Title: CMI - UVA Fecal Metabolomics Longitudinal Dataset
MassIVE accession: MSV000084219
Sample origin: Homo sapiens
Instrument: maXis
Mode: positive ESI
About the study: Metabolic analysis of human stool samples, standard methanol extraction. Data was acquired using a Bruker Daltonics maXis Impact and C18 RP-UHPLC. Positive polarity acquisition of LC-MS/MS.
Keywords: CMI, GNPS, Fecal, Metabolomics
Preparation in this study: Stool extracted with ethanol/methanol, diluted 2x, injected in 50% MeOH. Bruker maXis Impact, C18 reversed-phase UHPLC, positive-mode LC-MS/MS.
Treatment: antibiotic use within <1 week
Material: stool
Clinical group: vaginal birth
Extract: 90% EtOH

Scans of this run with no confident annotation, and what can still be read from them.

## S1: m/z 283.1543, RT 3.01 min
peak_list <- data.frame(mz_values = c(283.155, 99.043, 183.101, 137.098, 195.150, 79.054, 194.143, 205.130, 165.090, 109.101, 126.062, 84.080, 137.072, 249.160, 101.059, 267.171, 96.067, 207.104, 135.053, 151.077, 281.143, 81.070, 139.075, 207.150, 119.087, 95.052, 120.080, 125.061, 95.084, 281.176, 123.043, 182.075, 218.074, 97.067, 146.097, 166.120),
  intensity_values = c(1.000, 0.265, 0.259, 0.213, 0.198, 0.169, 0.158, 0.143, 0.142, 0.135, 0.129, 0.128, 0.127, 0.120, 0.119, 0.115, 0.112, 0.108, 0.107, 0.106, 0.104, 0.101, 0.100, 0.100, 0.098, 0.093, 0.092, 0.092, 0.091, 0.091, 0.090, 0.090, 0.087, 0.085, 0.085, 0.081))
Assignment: Fragments with one fitting formula: 146.097 C10H12N+, 137.072 C7H9N2O+, 120.080 C8H10N+, 109.101 C8H13+, 84.080 C5H10N+, 81.070 C6H9+, 79.054 C6H7+. Commonly read as 120.080 (phenylalanine immonium), 84.080 (lysine or pipecolate immonium), though other structures fit.

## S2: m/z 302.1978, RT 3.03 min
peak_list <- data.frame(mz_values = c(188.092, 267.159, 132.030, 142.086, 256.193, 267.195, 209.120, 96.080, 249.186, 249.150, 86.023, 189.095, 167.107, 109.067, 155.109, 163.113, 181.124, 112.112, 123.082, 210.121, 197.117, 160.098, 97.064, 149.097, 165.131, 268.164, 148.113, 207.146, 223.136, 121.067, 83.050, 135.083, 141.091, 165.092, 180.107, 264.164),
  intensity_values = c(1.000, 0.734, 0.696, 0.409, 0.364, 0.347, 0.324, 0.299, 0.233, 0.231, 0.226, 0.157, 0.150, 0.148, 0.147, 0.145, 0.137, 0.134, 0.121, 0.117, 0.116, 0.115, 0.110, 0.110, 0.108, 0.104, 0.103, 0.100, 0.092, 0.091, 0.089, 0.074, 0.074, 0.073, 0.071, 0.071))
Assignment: Tentative composition C15H28NO5+.
Annotated peaks: 83.050 C5H7O+; 86.023 C3H4NO2+; 96.080 C6H10N+; 97.064 C6H9O+; 112.112 C7H14N+; 123.082 C8H11O+; 132.030 C4H6NO4+; 141.091 C8H13O2+; 142.086 C7H12NO2+; 148.113 C10H14N+; 149.097 C10H13O+; 160.098 C7H14NO3+; 163.113 C11H15O+; 165.092 C10H13O2+; 167.107 C10H15O2+; 181.124 C11H17O2+; 188.092 C8H14NO4+; 249.150 C15H21O3+

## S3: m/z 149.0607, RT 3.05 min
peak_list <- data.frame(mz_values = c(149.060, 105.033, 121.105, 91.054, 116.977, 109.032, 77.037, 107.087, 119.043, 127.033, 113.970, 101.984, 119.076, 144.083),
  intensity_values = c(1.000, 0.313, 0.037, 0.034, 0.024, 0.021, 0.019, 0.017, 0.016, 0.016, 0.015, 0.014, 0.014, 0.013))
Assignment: Tentative composition C9H9O2+.
Annotated peaks: 91.054 C7H7+; 105.033 C7H5O+; 149.060 C9H9O2+ precursor
